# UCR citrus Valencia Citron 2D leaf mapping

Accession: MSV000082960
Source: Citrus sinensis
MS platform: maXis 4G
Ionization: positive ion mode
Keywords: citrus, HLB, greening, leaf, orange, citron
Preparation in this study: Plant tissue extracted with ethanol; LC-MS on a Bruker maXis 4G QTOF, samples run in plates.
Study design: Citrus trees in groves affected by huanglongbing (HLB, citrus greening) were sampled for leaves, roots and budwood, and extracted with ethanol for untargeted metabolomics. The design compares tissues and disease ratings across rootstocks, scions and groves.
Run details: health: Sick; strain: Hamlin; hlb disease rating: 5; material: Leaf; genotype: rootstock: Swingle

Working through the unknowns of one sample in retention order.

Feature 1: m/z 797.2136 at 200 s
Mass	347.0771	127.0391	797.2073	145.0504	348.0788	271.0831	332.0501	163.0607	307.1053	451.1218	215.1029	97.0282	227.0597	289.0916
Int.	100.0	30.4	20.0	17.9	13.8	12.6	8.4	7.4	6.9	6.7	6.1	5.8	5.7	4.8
annotation	C17H15O8+	C6H7O3+	C35H41O21+ precursor	C6H9O4+	-	C12H15O7+	-	C6H11O5+	C12H19O9+	C21H23O11+	-	C5H5O2+	-	C12H17O8+
Call: C35H41O21+; most likely C35H40O21 as [M+H]+. No structure assigned. Confidence 0.86.

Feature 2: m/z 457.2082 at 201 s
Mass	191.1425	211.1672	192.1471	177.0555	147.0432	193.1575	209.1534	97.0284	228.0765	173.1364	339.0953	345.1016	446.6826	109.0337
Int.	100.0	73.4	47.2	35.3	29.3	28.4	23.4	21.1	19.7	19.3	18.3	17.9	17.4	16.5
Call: Composition C22H33O10+; not identified further. A better scan would help confirm this.

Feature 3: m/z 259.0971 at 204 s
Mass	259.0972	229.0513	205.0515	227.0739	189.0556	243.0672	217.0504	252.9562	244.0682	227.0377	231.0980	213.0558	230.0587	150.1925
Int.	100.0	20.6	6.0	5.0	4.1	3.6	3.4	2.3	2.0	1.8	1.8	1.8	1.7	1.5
annotation	C15H15O4+ precursor	C13H9O4+ (loss of C2H6)	C11H9O4+ (loss of C4H6)	-	C11H9O3+ (loss of C4H6O)	C14H11O4+ (loss of CH4)	C12H9O4+ (loss of C3H6)	-	-	-	-	C13H9O3+ (loss of C2H6O)	-	-
Call: C15H15O4+; most likely C15H14O4 as [M+H]+. No structure assigned. Likely class: Coumarins and derivatives. Confidence 0.78.
Ranked candidates for C15H14O4 [M+H]+: Xanthoxyletin, COc1c2c(cc3oc(=O)ccc13)OC(C)(C)C=C2 0.08 | 5-Methoxyseselin, COc1cc2c(c3oc(=O)ccc13)C=CC(C)(C)O2 0.05 | Alloxanthoxyletin, COc1cc2oc(=O)ccc2c2c1C=CC(C)(C)O2 0.05 | none of these 0.82

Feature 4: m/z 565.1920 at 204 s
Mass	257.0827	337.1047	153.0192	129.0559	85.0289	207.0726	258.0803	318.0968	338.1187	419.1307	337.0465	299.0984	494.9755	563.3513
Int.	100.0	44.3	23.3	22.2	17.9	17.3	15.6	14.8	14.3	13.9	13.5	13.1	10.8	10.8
annotation	C15H13O4+	C20H17O5+	C7H5O4+	C6H9O3+	C4H5O2+	-	-	-	-	C21H23O9+	-	C10H19O10+	-	-
Call: Ion formula probably C27H33O13+. Confidence 0.84.
Ranked candidates for C27H32O13 [M+H]+: Pinocembrin 7-rhamnosylglucoside, CC1OC(OC2C(Oc3cc(O)c4c(c3)OC(c3ccccc3)CC4=O)OC(CO)C(O)C2O)C(O)C(O)C1O 0.20 | CC1OC(OCC2OC(Oc3cc(O)c4c(c3)OC(c3ccccc3)CC4=O)C(O)C(O)C2O)C(O)C(O)C1O 0.17 | CC1OC(OC2C(O)C(CO)OC(Oc3cc(O)c4c(c3)OC(c3ccccc3)CC4=O)C2O)C(O)C(O)C1O 0.05 | none of these 0.58

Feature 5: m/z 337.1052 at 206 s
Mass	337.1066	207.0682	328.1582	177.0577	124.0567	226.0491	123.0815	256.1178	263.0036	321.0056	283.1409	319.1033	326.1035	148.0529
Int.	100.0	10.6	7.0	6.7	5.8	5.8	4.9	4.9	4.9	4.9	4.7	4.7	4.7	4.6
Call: Ion formula probably C20H17O5+. A better scan would help confirm this.

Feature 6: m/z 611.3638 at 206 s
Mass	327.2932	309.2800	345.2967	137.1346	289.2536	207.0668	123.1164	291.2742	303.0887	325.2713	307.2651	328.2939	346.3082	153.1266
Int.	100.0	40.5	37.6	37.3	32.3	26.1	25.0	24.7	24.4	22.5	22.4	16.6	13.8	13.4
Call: Formula: undetermined. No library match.

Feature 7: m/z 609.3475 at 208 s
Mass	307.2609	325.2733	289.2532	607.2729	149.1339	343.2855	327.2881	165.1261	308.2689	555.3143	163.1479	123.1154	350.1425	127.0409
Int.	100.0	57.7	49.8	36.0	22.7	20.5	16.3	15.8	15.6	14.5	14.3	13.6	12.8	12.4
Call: Precursor loses 3 H2O to 555.3143. Small ions: 149.1339 C11H17+. Formula: undetermined. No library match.

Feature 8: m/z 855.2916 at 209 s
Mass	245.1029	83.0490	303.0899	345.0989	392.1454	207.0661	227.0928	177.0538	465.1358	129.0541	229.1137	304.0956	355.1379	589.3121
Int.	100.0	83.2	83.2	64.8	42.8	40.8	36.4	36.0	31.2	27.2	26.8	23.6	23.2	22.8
annotation	C11H17O6+	C5H7O+	-	C18H17O7+	-	C11H11O4+	C11H15O5+	C10H9O3+	-	C6H9O3+	-	-	C17H23O8+	-
Call: C39H51O21+; most likely C39H50O21 as [M+H]+. No structure assigned. A better scan would help confirm this. Confidence 0.90.
